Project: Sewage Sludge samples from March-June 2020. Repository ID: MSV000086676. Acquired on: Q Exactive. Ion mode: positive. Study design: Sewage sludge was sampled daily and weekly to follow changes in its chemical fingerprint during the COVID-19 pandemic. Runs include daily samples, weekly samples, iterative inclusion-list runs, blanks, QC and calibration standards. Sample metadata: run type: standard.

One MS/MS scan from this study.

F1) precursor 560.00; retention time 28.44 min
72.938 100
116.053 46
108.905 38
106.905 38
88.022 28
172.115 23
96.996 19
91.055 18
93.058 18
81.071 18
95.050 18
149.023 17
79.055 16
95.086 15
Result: Reads as inorganic or metal-containing ion. This scan alone may not settle the call. Estimated probability 0.78.
